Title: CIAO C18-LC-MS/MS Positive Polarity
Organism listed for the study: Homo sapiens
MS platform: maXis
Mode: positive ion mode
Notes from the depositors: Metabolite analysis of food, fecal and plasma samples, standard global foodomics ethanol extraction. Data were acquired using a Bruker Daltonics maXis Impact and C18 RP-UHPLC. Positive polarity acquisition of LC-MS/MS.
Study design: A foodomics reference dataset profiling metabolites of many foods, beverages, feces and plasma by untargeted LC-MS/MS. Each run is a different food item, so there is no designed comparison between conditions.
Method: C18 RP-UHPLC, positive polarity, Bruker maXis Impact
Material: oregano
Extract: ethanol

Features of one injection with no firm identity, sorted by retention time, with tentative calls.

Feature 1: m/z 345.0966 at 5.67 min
Large: 297.0391 [C16H9O6+] / 315.0498 [C16H11O7+] / 345.0959 [precursor] | Small: 169.0123 / 195.0642 [C10H11O4+] / 197.0074 [C8H5O6+] / 272.0320 / 283.0601 / 284.0670 / 287.0548 / 298.0428 / 299.0507 / 312.0620 / 316.0525 / 317.0546 / 330.0731 [C17H14O7+•] / 331.0770
-> Tentatively Tenaxin I, COc1c(OC)c(O)c2c(=O)cc(-c3ccccc3O)oc2c1OC or a related isomer (C18H16O7, [M+H]+). Confidence 0.50.
Structure candidates for C18H16O7 [M+H]+, most likely first: Xanthomicrol, COc1c(OC)c(O)c2c(=O)cc(-c3ccc(O)cc3)oc2c1OC: 0.30 | Tenaxin I, COc1c(OC)c(O)c2c(=O)cc(-c3ccccc3O)oc2c1OC: 0.18 | none of these: 0.52

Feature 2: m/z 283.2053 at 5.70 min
Large: 147.0429 / 159.1171 [C12H15+] / 167.0329 / 225.1618 [C17H21+] | Small: 91.0546 [C7H7+] / 109.1006 [C8H13+] / 117.0699 [C9H9+] / 119.0492 [C8H7O+] / 131.0859 [C10H11+] / 141.0698 [C11H9+] / 142.0756 / 143.0855 [C11H11+] / 145.0990 / 155.0847 [C12H11+] / 157.1018 / 167.0843 [C13H11+] / 169.0998 [C13H13+] / 181.1005 [C14H13+] / 183.1147 / 185.1322 [C14H17+] / 195.1167 [C15H15+] / 197.1315 [C15H17+] / 209.1305 [C16H17+] / 211.1449 / 221.1309 [C17H17+] / 223.1462 [C17H19+] / 229.1583 [C16H21O+] / 239.1780 [C18H23+]
-> Best ion formula, uncertain: C20H27O+. Confidence 0.50.

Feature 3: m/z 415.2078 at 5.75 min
Large: 313.1401 / 355.1906 [C22H27O4+] / 387.1769 [C20H28NaO6+] / 388.1799 / 415.2084 [precursor] | Small: 95.0482 [C6H7O+] / 95.0843 [C7H11+] / 107.0479 [C7H7O+] / 109.1022 / 111.0417 [C4H8NaO2+] / 111.0802 [C7H11O+] / 123.0424 / 135.0437 [C8H7O2+] / 137.0592 / 147.1158 [C11H15+] / 163.1129 / 165.0876 [C8H14NaO2+] / 175.1057 / 189.1323 / 207.1139 / 209.0752 / 251.1302 / 255.1294 / 315.1489 / 327.1620 / 357.2050 [C22H29O4+] / 358.2057 / 399.2306
-> Best ion formula, uncertain: C22H32NaO6+. Confidence 0.64.

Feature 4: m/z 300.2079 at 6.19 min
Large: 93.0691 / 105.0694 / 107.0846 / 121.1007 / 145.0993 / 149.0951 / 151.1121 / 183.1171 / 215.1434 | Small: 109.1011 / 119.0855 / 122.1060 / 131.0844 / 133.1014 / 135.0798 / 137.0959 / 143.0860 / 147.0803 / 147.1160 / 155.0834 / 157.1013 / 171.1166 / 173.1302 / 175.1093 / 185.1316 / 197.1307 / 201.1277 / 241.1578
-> Low-mass fragments fit 171.1166 C13H15+, 157.1013 C12H13+, 151.1121 C10H15O+, 147.1160 C11H15+, 137.0959 C9H13O+, 133.1014 C10H13+, 131.0844 C10H11+, 121.1007 C9H13+, 119.0855 C9H11+, 109.1011 C8H13+, 107.0846 C8H11+, 105.0694 C8H9+, 93.0691 C7H9+. Formula candidates: C16H31NO2P+ (score 0.35, explains 91%).

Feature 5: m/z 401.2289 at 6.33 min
Large: 401.2295 [precursor] | Small: 105.0695 [C8H9+] / 107.0858 [C8H11+] / 119.0855 [C9H11+] / 121.1011 [C9H13+] / 131.0845 [C10H11+] / 133.1010 [C10H13+] / 135.1154 [C10H15+] / 145.0991 / 147.1163 [C11H15+] / 149.0941 / 159.1154 [C12H15+] / 161.1324 [C12H17+] / 163.1096 [C9H16NaO+] / 171.1175 / 173.1332 / 175.1487 / 185.1301 / 235.1295 [C12H20NaO3+] / 271.1641 [C16H24NaO2+] / 298.1518 / 299.1622 / 313.1742 [C18H26NaO3+] / 323.1993 [C22H27O2+] / 341.2072 [C20H30NaO3+] / 342.2143 [C20H31NaO3+•] / 373.1982 [C20H30NaO5+] / 374.2012
-> C22H34NaO5+; most likely C22H34O5 as [M+Na]+. No structure assigned. Confidence 0.88.

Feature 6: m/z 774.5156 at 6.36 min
Large: 302.2233 [C20H30O2+•] / 401.2296 [C24H33O5+] | Small: 121.1004 / 149.0956 [C10H13O+] / 151.1110 / 152.1187 / 163.1114 / 271.2046 / 272.2130 [C19H28O+•] / 273.2177 / 283.2048 / 285.2205 / 301.2157 [C20H29O2+] / 303.2263 / 341.2083 [C22H29O3+] / 362.2450 [C25H32NO+] / 373.1977 [C22H29O5+] / 399.2121 / 402.2332
-> Best ion formula, uncertain: C44H72NO10+. Another ion of the same compound would help confirm this. Confidence 0.73.

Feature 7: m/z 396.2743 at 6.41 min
Large: 109.1005 [C8H13+] / 121.1011 [C9H13+] / 122.1068 / 123.0799 [C8H11O+] / 124.0863 / 134.1083 [C10H14+•] / 137.0950 [C9H13O+] / 149.0954 [C10H13O+] / 151.1112 [C10H15O+] / 164.1185 [C11H16O+•] / 272.2111 [C19H28O+•] / 302.2230 [C20H30O2+•] | Small: 97.0639 [C6H9O+] / 107.0849 [C8H11+] / 120.0922 [C9H12+•] / 123.1163 [C9H15+] / 133.1008 [C10H13+] / 145.1010 [C11H13+] / 150.1024 [C10H14O+•] / 152.1186 / 163.1110 [C11H15O+] / 173.1321 [C13H17+] / 185.1305 / 197.1298 / 215.1425 [C15H19O+] / 271.2053 [C19H27O+] / 284.2119 [C20H28O+•] / 285.2204 [C20H29O+]
-> C22H38NO5+; most likely C22H34O5 as [M+NH4]+. No structure assigned. Confidence 0.76.
Structure candidates for C22H34O5 [M+NH4]+, most likely first: Pleuromutilin, C=CC1(C)CC(OC(=O)CO)C2(C)C(C)CCC3(CCC(=O)C32)C(C)C1O: 0.44 | none of these: 0.56

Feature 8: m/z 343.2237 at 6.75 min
Large: 133.1003 [C10H13+] / 145.1017 / 147.1176 / 149.0953 [C10H13O+] / 163.1114 [C11H15O+] / 173.1290 / 343.2234 [precursor] | Small: 107.0837 / 109.1013 [C8H13+] / 119.0857 [C9H11+] / 121.1021 / 123.0400 / 123.1158 [C9H15+] / 131.0822 / 155.0849 [C12H11+] / 185.1311 [C14H17+] / 190.1237 / 197.1325 / 199.1467 [C15H19+] / 201.1646 / 209.0789 / 211.1451 / 213.1632 [C16H21+] / 225.1615 / 255.2106 [C19H27+] / 267.2103 [C20H27+] / 285.2224 / 341.2036
-> Best ion formula, uncertain: C20H32NaO3+. Confidence 0.66.

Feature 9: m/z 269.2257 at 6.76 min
Large: 119.0841 [C9H11+] / 129.0694 [C10H9+] / 131.0850 [C10H11+] / 143.0855 [C11H11+] / 145.1009 [C11H13+] / 147.1173 / 155.0841 [C12H11+] / 159.1161 [C12H15+] / 169.1011 [C13H13+] / 171.1149 / 173.1320 [C13H17+] / 185.1315 [C14H17+] / 186.2214 / 211.1450 | Small: 109.1004 [C8H13+] / 117.0691 [C9H9+] / 123.0811 / 133.1008 [C10H13+] / 157.1001 [C12H13+] / 167.0842 / 182.1077 / 183.1153 [C14H15+] / 187.1455 / 197.1312 [C15H17+] / 199.1493 / 237.1650 / 252.1849 / 267.2123
-> The ion is C20H29+. Confidence 0.92.

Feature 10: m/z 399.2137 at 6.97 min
Large: 297.1451 [C17H22NaO3+] / 371.1820 [C20H28NaO5+] / 399.2134 [precursor] | Small: 81.0685 [C6H9+] / 105.0703 [C8H9+] / 121.0997 [C9H13+] / 123.0431 / 123.0800 [C8H11O+] / 133.0994 / 145.0995 / 147.1158 [C11H15+] / 149.0949 [C10H13O+] / 149.1331 / 163.1095 [C9H16NaO+] / 171.1166 [C13H15+] / 173.0920 [C10H14NaO+] / 173.1323 [C13H17+] / 185.1320 [C14H17+] / 197.0782 [C8H14NaO4+] / 209.0748 / 233.1145 [C12H18NaO3+] / 256.1087 / 296.2952 / 298.1522 [C17H23NaO3+•] / 311.1609 / 329.1743 [C20H25O4+] / 339.1895 [C20H28NaO3+] / 372.1924
-> Best ion formula, uncertain: C22H32NaO5+. Another ion of the same compound would help confirm this. Confidence 0.72.

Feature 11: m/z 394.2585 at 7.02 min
Large: 121.1005 [C9H13+] / 149.0954 [C10H13O+] / 150.1028 [C10H14O+•] / 175.1121 [C12H15O+] / 282.1968 [C20H26O+•] | Small: 95.0860 [C7H11+] / 105.0702 [C8H9+] / 107.0839 / 109.0998 [C8H13+] / 122.1083 / 123.0430 / 123.0791 [C8H11O+] / 133.0624 / 159.1169 [C12H15+] / 163.1104 [C11H15O+] / 164.1201 / 173.1313 [C13H17+] / 185.1322 [C14H17+] / 193.0853 [C11H13O3+] / 193.1218 [C12H17O2+] / 211.1459 [C16H19+] / 215.1417 [C15H19O+] / 229.1570 [C16H21O+] / 235.1278 / 267.1747 [C19H23O+] / 272.2154 / 273.2118 / 300.2072 [C20H28O2+•]
-> C22H36NO5+; most likely C22H32O5 as [M+NH4]+. No structure assigned. Confidence 0.76.

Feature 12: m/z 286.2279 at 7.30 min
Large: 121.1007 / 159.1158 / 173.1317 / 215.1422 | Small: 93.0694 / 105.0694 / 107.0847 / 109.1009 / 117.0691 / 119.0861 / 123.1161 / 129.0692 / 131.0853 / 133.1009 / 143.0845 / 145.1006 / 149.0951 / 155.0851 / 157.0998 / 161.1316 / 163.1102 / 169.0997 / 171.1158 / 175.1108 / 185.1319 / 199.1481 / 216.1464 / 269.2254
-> Low-mass fragments fit 173.1317 C13H17+, 171.1158 C13H15+, 169.0997 C13H13+, 161.1316 C12H17+, 159.1158 C12H15+, 157.0998 C12H13+, 155.0851 C12H11+, 145.1006 C11H13+, 143.0845 C11H11+, 133.1009 C10H13+, 131.0853 C10H11+, 129.0692 C10H9+, 123.1161 C9H15+, 121.1007 C9H13+, 117.0691 C9H9+, 109.1009 C8H13+, 107.0847 C8H11+, 105.0694 C8H9+, 93.0694 C7H9+.

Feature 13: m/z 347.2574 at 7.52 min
Large: 81.0698 [C6H9+] / 93.0704 [C7H9+] / 95.0847 [C7H11+] / 105.0698 [C8H9+] / 107.0851 [C8H11+] / 109.1010 [C8H13+] / 119.0852 [C9H11+] / 121.1010 [C9H13+] / 123.1161 [C9H15+] / 131.0843 [C10H11+] / 133.1010 [C10H13+] / 135.1163 [C10H15+] / 143.0856 [C11H11+] / 145.1025 / 147.1171 [C11H15+] / 149.1317 [C11H17+] / 159.1160 [C12H15+] / 161.1321 [C12H17+] / 173.1330 / 175.1476 [C13H19+] / 185.1315 [C14H17+] / 187.1484 [C14H19+] / 199.1473 [C15H19+] / 201.1647 / 213.1652 / 227.1773 [C17H23+] / 269.2261 [C20H29+] / 287.2377
-> The ion is C22H35O3+. Class: Prenol lipids. Confidence 1.00.

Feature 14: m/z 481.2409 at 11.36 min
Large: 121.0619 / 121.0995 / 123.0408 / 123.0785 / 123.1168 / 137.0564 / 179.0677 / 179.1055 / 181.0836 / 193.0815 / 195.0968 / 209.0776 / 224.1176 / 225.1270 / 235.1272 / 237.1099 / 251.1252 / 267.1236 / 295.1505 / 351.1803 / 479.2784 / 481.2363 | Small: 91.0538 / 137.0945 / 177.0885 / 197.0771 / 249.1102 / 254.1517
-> Low-mass fragments fit 123.1168 C9H15+, 91.0538 C7H7+. Possible markers: 91.0538 (benzyl or tropylium).
